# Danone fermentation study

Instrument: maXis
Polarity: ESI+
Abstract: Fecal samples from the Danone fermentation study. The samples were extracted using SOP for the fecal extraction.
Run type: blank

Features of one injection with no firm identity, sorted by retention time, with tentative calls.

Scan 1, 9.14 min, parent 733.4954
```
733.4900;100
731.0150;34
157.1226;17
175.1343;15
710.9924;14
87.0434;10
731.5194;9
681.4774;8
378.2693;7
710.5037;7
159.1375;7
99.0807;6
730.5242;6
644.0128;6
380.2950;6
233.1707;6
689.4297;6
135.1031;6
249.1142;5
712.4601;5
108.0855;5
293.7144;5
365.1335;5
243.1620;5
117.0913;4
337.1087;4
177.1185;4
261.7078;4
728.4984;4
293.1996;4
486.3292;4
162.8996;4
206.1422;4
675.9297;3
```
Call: Small ions: 157.1226 C9H17O2+, 117.0913 C6H13O2+, 99.0807 C6H11O+, 87.0434 C4H7O2+.

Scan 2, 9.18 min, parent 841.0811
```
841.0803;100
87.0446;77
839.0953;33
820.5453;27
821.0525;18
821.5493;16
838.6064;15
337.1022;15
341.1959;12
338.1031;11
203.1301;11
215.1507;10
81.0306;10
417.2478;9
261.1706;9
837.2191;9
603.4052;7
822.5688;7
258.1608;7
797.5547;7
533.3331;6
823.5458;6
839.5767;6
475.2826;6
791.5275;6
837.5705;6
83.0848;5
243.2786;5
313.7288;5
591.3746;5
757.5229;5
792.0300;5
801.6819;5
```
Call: Small ions: 87.0446 C4H7O2+, 83.0848 C6H11+.

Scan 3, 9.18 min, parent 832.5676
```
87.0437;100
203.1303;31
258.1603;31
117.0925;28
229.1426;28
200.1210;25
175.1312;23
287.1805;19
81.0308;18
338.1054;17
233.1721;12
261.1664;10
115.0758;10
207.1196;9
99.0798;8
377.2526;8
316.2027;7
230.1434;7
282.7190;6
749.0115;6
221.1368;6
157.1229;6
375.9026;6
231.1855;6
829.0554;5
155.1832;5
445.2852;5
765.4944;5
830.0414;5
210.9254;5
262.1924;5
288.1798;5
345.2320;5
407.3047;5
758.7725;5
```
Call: Small ions: 157.1229 C9H17O2+, 115.0758 C6H11O2+, 87.0437 C4H7O2+.

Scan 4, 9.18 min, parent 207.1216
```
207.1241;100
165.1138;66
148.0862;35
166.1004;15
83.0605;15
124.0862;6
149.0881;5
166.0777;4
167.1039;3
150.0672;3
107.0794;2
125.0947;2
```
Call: C10H15N4O+; most likely C10H14N4O as [M+H]+. No structure assigned. Confidence 0.81.
Annotated peaks: 207.1241 = C10H15N4O+ (precursor) | 165.1138 = C8H13N4+ | 148.0862 = C8H10N3+ | 124.0862 = C6H10N3+ | 83.0605 = C4H7N2+

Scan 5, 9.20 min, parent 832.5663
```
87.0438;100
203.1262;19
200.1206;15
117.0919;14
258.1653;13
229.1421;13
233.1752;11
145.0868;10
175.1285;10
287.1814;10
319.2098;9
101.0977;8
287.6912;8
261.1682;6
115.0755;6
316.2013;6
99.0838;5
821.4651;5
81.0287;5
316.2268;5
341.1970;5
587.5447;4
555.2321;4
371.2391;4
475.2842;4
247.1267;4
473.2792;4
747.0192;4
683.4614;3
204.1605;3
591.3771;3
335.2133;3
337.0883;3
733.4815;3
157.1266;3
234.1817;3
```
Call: Small ions: 115.0755 C6H11O2+, 87.0438 C4H7O2+.

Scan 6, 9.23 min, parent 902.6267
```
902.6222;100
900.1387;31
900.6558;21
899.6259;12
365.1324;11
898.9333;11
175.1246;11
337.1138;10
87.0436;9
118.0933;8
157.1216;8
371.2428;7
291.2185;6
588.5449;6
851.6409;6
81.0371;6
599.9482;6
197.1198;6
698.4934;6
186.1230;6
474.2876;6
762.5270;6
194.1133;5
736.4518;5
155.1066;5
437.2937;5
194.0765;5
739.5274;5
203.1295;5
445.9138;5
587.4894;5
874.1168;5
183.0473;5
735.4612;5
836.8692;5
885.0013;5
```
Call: Small ions: 155.1066 C9H15O2+, 87.0436 C4H7O2+.

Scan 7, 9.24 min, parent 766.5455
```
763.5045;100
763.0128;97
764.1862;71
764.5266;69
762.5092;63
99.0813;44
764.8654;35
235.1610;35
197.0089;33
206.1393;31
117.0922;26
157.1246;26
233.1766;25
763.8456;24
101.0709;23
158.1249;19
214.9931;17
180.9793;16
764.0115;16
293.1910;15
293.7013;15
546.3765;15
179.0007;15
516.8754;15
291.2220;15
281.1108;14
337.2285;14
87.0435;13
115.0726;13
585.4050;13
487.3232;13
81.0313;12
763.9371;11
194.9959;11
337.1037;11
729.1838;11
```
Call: Small ions: 101.0709 C4H9N2O+, 87.0435 C4H7O2+.

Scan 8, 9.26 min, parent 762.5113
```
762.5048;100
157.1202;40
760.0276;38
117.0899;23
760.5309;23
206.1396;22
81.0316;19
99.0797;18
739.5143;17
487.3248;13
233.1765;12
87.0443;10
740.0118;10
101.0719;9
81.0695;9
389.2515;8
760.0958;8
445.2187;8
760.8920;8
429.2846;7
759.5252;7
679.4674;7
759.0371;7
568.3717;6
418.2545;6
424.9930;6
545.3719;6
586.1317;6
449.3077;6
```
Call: Small ions: 87.0443 C4H7O2+, 81.0695 C6H9+.

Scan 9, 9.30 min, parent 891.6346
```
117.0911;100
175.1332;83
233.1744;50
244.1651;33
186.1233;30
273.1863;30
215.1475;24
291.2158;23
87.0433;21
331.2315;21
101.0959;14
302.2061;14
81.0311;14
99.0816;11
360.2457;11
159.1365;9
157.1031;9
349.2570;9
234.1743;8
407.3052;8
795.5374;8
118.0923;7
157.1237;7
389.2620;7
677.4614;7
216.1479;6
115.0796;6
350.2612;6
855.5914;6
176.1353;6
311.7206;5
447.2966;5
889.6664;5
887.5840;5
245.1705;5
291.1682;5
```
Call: Small ions: 117.0911 C6H13O2+, 87.0433 C4H7O2+.

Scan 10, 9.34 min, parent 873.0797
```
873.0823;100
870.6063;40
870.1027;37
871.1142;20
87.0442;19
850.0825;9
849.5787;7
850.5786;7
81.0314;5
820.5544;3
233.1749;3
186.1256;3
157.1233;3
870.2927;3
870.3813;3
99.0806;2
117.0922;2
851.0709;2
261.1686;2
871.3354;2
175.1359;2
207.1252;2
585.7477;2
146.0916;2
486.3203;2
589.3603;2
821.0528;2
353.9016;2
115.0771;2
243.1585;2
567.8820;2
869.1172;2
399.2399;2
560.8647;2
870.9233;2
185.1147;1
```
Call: Small ions: 99.0806 C6H11O+, 87.0442 C4H7O2+.

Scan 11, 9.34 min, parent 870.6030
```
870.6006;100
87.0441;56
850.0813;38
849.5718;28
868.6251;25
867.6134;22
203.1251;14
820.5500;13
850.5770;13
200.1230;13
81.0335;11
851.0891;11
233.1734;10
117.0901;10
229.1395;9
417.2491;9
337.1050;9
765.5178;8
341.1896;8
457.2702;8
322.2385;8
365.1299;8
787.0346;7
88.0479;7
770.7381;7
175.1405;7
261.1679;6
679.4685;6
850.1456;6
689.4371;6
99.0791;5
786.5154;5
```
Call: Small ions: 87.0441 C4H7O2+, 81.0335 C5H5O+.

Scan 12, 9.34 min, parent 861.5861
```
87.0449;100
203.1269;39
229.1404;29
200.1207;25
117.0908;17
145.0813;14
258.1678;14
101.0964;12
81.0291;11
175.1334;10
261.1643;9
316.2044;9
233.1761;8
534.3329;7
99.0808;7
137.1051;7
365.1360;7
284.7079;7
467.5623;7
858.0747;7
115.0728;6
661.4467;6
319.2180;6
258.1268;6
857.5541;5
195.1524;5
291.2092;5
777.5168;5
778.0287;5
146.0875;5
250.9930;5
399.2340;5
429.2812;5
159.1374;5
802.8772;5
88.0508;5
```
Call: Small ions: 101.0964 C6H13O+, 99.0808 C6H11O+.

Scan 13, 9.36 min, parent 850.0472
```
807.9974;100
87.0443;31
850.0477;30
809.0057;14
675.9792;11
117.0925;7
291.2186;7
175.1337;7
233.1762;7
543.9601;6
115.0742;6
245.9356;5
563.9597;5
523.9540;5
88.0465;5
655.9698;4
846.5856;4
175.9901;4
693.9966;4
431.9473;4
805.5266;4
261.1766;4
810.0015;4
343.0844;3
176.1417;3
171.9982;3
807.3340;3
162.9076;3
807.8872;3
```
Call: Neutral losses: C3H6 to 807.9974. Small ions: 87.0443 C4H7O2+.

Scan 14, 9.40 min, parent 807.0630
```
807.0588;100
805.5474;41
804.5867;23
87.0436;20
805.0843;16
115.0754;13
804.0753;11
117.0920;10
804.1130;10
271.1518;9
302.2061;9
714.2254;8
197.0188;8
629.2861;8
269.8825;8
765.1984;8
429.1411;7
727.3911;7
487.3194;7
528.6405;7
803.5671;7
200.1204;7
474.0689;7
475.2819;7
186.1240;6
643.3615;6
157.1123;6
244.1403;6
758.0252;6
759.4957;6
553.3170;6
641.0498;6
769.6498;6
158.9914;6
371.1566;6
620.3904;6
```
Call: Small ions: 115.0754 C6H11O2+, 87.0436 C4H7O2+.

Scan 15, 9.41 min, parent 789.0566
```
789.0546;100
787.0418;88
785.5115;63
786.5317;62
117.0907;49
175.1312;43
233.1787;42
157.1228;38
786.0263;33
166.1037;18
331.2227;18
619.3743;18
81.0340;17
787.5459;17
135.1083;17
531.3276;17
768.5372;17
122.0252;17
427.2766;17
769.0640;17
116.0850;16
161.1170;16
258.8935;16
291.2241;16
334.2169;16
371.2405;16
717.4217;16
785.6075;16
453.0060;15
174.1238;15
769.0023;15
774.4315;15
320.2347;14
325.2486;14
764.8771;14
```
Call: Small ions: 157.1228 C9H17O2+, 81.0340 C5H5O+.

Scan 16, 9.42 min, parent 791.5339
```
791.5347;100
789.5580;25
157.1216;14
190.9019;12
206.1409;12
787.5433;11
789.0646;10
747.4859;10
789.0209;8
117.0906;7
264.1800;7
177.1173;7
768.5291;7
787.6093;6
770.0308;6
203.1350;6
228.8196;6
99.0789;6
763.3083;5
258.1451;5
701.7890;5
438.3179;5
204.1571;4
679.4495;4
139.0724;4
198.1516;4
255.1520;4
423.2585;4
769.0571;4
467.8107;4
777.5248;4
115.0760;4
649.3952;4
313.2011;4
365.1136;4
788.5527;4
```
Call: Small ions: 115.0760 C6H11O2+.
